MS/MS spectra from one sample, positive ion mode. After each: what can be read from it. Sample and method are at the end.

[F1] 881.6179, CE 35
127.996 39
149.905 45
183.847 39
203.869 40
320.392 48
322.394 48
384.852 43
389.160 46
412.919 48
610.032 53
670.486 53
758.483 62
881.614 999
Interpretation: Best ion formula, uncertain: C44H90NaO15+. This ion alone may not settle the call. Eluted at 3.0 min.

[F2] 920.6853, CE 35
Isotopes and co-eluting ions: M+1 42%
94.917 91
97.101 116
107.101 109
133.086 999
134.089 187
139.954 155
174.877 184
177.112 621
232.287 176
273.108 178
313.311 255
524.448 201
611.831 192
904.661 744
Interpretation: Composition C46H98NO16+; not identified further. A better scan would help confirm this. Eluted at 2.9 min.

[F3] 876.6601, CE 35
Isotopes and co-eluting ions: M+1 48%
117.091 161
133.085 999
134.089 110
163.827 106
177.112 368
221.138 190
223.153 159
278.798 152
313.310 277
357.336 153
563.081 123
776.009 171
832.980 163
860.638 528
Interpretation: Tentatively CCCCCCCCCCCCCCCCOCCOCCOCCOCCOCCOCCOCCOCCOCCOCCOCCOCCOCCOCCO or a related isomer (C44H90O15, [M+NH4]+). Confidence 0.53. Eluted at 2.9 min.
Fragment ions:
357.336 = C22H45O3+
313.310 = C20H41O2+
223.153 = C10H23O5+
221.138 = C10H21O5+
177.112 = C8H17O4+
117.091 = C6H13O2+
Structure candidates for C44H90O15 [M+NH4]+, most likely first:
CCCCCCCCCCCCCCCCOCCOCCOCCOCCOCCOCCOCCOCCOCCOCCOCCOCCOCCOCCO, p=0.53
something else, p=0.47

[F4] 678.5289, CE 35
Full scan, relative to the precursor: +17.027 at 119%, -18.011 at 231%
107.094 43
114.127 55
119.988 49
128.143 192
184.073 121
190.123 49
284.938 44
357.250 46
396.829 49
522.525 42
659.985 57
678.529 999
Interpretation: Small ions: 128.143 C8H18N+, 114.127 C7H16N+. Formula: undetermined. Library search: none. Eluted at 2.9 min.

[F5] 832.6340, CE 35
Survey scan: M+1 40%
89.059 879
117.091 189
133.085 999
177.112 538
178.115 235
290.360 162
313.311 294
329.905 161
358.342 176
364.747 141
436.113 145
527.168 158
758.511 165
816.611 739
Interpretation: Tentatively CCCCCCCCCCCCCCCCOCCOCCOCCOCCOCCOCCOCCOCCOCCOCCOCCOCCOCCO or a related isomer (C42H86O14, [M+NH4]+). Eluted at 2.9 min.

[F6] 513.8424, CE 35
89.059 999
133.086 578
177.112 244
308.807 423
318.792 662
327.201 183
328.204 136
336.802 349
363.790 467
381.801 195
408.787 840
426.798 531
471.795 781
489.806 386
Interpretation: Likely inorganic or metal-containing ion. Confidence 0.65. The spectrum may be mixed. Eluted at 2.9 min.

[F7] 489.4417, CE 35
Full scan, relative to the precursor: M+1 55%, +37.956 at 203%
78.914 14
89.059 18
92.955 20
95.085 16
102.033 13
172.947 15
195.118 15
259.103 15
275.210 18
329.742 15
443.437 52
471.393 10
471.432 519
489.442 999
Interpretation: Best ion formula, uncertain: C31H57N2O2+. A better scan would help confirm this. Eluted at 2.9 min.

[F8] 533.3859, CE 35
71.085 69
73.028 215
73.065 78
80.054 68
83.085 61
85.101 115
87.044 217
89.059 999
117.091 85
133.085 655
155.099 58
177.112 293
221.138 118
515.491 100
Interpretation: Candidate ion formulas, none certain: C29H57O6S+ 0.88. The first would be C29H56O6S as [M+H]+. Under C29H57O6S+: assigned ions: 117.091 C6H13O2+, 87.044 C4H7O2+, 85.101 C6H13+, 83.085 C6H11+, 73.065 C4H9O+, 73.028 C3H5O2+, 71.085 C5H11+. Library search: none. Eluted at 2.9 min.

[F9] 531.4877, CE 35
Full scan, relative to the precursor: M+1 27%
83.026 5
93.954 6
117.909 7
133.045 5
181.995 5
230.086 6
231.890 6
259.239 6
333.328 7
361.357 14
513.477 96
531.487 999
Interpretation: Best ion formula, uncertain: C34H63N2O2+. A better scan would help confirm this. Confidence 0.69. Eluted at 3.0 min.
Fragment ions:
531.487 = C34H63N2O2+ precursor
513.477 = C34H61N2O+ loss of H2O
361.357 = C24H45N2+

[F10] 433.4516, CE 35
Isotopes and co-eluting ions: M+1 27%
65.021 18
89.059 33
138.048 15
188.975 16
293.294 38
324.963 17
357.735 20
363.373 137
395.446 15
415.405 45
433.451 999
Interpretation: Best ion formula, uncertain: C29H57N2+. A better scan would help confirm this. Eluted at 2.9 min.

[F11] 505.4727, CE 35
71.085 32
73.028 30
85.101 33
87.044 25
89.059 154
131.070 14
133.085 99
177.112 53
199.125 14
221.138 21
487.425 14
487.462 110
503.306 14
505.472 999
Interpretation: Precursor loses H2O to 487.462. Small ions: 131.070 C6H11O3+, 89.059 C4H9O2+, 87.044 C4H7O2+, 85.101 C6H13+, 73.028 C3H5O2+, 71.085 C5H11+. Formula: undetermined. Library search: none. The spectrum may be mixed. Eluted at 2.9 min.

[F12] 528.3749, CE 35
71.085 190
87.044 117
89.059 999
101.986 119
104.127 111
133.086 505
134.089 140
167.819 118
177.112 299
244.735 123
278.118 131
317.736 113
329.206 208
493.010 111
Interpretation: Small ions: 89.059 C4H9O2+, 87.044 C4H7O2+, 71.085 C5H11+. Formula: undetermined. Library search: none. The spectrum may be mixed. Eluted at 2.9 min.

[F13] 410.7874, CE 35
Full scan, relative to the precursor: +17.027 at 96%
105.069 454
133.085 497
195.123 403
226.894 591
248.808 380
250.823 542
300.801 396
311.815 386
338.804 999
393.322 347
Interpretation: Likely inorganic or metal-containing ion. Confidence 0.65. Eluted at 2.9 min.

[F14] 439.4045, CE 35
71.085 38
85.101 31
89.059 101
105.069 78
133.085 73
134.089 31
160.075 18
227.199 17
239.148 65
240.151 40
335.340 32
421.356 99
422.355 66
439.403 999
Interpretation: Small ions: 105.069 C8H9+, 89.059 C4H9O2+, 85.101 C6H13+, 71.085 C5H11+. Formula: undetermined. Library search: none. The spectrum may be mixed. Eluted at 2.9 min.

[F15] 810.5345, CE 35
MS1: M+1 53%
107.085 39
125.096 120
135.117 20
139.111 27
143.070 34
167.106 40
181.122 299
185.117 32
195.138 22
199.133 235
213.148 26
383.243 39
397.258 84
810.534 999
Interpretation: Tentatively CCC1CC2CCC(O2)C(C)C(=O)OC(C(C)C)CC2CCC(O2)C(C)C(=O)OC(CC)CC2CCC(O2)C(C)C(=O)OC(C)CC2CCC(O2)C(C)C(=O)O1 or a related isomer (C44H72O12, [M+NH4]+). Confidence 0.53. Eluted at 2.9 min.
Fragment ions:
810.534 = C44H76NO12+ precursor
397.258 = C22H37O6+
383.243 = C21H35O6+
213.148 = C12H21O3+
199.133 = C11H19O3+
195.138 = C12H19O2+
185.117 = C10H17O3+
181.122 = C11H17O2+
167.106 = C10H15O2+
143.070 = C7H11O3+
139.111 = C9H15O+
135.117 = C10H15+
125.096 = C8H13O+
107.085 = C8H11+
Structure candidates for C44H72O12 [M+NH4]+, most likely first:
Tetranactin, CCC1CC2CCC(O2)C(C)C(=O)OC(CC)CC2CCC(O2)C(C)C(=O)OC(CC)CC2CCC(O2)C(C)C(=O)OC(CC)CC2CCC(O2)C(C)C(=O)O1, p=0.30
CCC1CC2CCC(O2)C(C)C(=O)OC(C(C)C)CC2CCC(O2)C(C)C(=O)OC(CC)CC2CCC(O2)C(C)C(=O)OC(C)CC2CCC(O2)C(C)C(=O)O1, p=0.15
CCC1CC2CCC(O2)C(C)C(=O)OC(C)CC2CCC(O2)C(C)C(=O)OC(C(C)C)CC2CCC(O2)C(C)C(=O)OC(CC)CC2CCC(O2)C(C)C(=O)O1, p=0.10
something else, p=0.45

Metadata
Organism or sample type: Homo sapiens
MS platform: Obitrap ID-X Tribrid
Study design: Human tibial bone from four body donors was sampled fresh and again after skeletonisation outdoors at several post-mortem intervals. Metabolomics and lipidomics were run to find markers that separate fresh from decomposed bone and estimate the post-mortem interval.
Sample: decomposition stage: Skeletonised; clinical group: deceased body donor; time: 219 days post-mortem; method: reversed-phase C18, positive ESI, lipidomics; material: tibial bone
Project: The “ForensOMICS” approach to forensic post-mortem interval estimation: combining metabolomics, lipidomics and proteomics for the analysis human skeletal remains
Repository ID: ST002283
